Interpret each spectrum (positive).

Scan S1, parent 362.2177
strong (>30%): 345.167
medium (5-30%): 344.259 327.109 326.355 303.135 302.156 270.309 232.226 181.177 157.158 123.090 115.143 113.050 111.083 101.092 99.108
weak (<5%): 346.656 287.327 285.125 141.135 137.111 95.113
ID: Ion formula probably C17H32NO7+. This scan alone may not settle the call. Eluted at 17.1 min.

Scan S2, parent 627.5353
strong (>30%): 627.536 [C41H71O4+ (precursor)] 341.306 [C21H41O3+] 95.086 [C7H11+]
medium (5-30%): 395.316 [C24H43O4+] 269.227 [C20H29+] 267.269 [C18H35O+] 203.180 [C15H23+] 147.117 [C11H15+] 145.102 [C11H13+] 133.101 [C10H13+] 131.086 [C10H11+] 123.117 [C9H15+] 121.101 [C9H13+] 119.086 [C9H11+] 117.070 [C9H9+] 111.117 [C8H15+] 109.101 [C8H13+] 107.086 [C8H11+] 105.070 [C8H9+] 97.101 [C7H13+] 93.070 [C7H9+] 91.054 [C7H7+]
ID: Ion formula probably C41H71O4+. Eluted at 17.1 min.

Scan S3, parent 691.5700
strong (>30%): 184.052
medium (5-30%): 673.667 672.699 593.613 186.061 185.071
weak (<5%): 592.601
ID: Reads as inorganic or metal-containing ion. This scan alone may not settle the call. Eluted at 17.3 min.

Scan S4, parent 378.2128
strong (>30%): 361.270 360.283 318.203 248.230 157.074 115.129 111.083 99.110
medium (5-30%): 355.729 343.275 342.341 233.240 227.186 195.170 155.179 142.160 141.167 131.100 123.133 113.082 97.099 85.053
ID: Small ions: 155.179 C11H23+, 142.160 C9H20N+. Eluted at 17.3 min.

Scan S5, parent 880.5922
strong (>30%): 862.873 556.544
medium (5-30%): 863.786 862.105 845.755 844.732 828.303 822.807 821.572 820.654 750.556 718.627 712.745 692.490 [C36H71NO9P+] 690.493 [C33H73NO11P+] 620.261 603.817 599.644 597.709 526.447 [C31H60NO5+] 478.367
weak (<5%): 824.656
ID: Likely the lipid PI 36:2 (C45H83O13P, [M+NH4]+). This scan alone may not settle the call. Eluted at 17.3 min.

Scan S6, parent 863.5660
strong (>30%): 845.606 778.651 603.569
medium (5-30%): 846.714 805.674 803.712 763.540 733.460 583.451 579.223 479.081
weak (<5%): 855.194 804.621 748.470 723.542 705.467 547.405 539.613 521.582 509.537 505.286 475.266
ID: Ion formula probably C45H84O13P+. This scan alone may not settle the call. Eluted at 17.4 min.

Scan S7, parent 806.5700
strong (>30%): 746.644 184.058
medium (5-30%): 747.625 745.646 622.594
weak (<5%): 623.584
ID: Ion formula probably C46H81NO8P+. This scan alone may not settle the call. Eluted at 17.6 min.

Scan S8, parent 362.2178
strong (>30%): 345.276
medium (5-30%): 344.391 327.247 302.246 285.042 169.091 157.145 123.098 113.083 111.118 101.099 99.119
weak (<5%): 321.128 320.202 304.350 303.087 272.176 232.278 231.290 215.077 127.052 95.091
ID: Ion formula C17H32NO7+; adduct and structure open. This scan alone may not settle the call. Eluted at 17.6 min.

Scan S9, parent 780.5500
strong (>30%): 184.074
medium (5-30%): 780.546 [C42H80NNaO8P+ (precursor)] 721.470 720.467 597.478 596.474 574.492 146.982 [C2H5NaO4P+]
weak (<5%): 595.471 575.495
ID: Ion formula probably C42H80NNaO8P+. Eluted at 17.7 min.

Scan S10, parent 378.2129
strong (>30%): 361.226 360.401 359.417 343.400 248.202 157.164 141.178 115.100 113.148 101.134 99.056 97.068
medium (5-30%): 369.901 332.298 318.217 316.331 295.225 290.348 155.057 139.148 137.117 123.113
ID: Small ions: 139.148 C10H19+, 99.056 C4H7N2O+. Eluted at 17.9 min.

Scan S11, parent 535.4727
strong (>30%): 535.473 [C34H63O4+ (precursor)] 109.101 [C8H13+]
medium (5-30%): 253.253 [C17H33O+] 209.190 [C14H25O+] 191.180 [C14H23+] 149.133 [C11H17+] 135.117 [C10H15+] 123.117 [C9H15+] 121.101 [C9H13+] 111.117 [C8H15+] 107.086 [C8H11+] 97.101 [C7H13+] 95.085 [C7H11+] 93.070 [C7H9+]
weak (<5%): 417.858 235.243 [C17H31+] 153.128 [C10H17O+] 151.149 [C11H19+] 137.133 [C10H17+] 111.081 [C7H11O+] 99.080 [C6H11O+] 97.065
ID: Ion formula probably C34H63O4+. Eluted at 18.1 min.

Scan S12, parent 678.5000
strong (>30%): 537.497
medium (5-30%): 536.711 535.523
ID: Reads as inorganic or metal-containing ion. This scan alone may not settle the call. Eluted at 18.2 min.

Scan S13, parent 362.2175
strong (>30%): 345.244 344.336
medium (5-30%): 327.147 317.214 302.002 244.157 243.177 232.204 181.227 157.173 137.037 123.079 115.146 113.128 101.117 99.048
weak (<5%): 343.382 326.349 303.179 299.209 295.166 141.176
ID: Ion formula C17H32NO7+; adduct and structure open. This scan alone may not settle the call. Eluted at 18.2 min.

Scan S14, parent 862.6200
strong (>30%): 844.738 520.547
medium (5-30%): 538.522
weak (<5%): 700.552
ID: Ion formula C46H88NO13+; adduct and structure open. This scan alone may not settle the call. Some main peaks are unassigned, so the spectrum may be mixed. Eluted at 18.4 min.

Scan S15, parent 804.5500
strong (>30%): 745.482 [C41H71NaO8P+ loss of C3H9N] 622.492 621.488 184.074 146.983 [C2H5NaO4P+]
medium (5-30%): 804.555 [C44H80NNaO8P+ (precursor)] 746.486 623.496 600.510 599.507 313.275 [C19H37O3+]
weak (<5%): 747.488 489.240 [C25H39NaO6P+]
ID: Ion C44H80NNaO8P+, likely [M+Na]+ of C44H80NO8P; structure open. Class: Glycerophospholipids. Eluted at 18.7 min.

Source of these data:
Species: Homo sapiens
MS platform: LTQ Velos ETD
Study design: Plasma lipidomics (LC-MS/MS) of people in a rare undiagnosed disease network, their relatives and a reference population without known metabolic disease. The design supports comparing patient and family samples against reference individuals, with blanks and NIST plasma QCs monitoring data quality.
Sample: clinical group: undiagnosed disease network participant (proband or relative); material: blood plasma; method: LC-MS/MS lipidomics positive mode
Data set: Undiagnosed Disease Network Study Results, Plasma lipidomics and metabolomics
